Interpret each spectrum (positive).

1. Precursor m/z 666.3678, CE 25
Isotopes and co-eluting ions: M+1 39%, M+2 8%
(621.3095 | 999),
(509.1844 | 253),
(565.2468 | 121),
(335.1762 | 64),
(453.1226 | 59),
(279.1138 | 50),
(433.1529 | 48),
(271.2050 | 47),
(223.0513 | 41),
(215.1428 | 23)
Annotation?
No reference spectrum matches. Candidate ion formulas, none certain: C35H58NO7P2+ 0.44. Retention 4.9 min.

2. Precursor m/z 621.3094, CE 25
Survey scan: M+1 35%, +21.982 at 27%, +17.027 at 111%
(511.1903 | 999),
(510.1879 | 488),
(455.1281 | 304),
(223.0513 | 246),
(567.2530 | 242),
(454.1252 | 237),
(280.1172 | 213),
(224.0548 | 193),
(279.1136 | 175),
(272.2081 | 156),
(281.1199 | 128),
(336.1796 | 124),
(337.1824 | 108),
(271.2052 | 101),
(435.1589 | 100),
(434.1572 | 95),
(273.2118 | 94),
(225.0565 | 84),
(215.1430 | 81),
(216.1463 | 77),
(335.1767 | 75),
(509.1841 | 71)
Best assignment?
Best ion formula, uncertain: C33H51O7P2+. Another ion of the same compound would help confirm this. Some main peaks are unassigned, so the spectrum may be mixed. Retention 4.9 min.

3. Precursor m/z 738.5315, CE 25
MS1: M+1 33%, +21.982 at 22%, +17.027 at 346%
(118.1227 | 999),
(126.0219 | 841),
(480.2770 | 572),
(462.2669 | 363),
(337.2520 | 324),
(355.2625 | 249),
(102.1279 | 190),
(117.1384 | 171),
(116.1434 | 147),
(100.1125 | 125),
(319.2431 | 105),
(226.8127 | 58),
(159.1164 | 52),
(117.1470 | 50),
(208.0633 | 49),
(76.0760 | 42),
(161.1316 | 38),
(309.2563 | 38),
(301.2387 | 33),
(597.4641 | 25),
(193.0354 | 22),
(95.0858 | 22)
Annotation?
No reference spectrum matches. No formula scored well. By mass alone: 118.1227 C6H16NO+, 117.1384 C6H17N2+, 116.1434 C7H18N+, 102.1279 C6H16N+, 100.1125 C6H14N+. Retention 4.9 min.

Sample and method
Sample origin: Mus musculus
Mass spectrometer: Thermo Q Exactive Plus Orbitrap
Sample: genotype: wild type; time: 3 h NAC; material: liver; treatment: 24 h fasting then N-acetylcysteine; method: positive mode, reversed phase C18; chromatography: Reversed phase; ACQUITY UPLC CSH C18 (100 x 2.1mm,1.7um)
Title: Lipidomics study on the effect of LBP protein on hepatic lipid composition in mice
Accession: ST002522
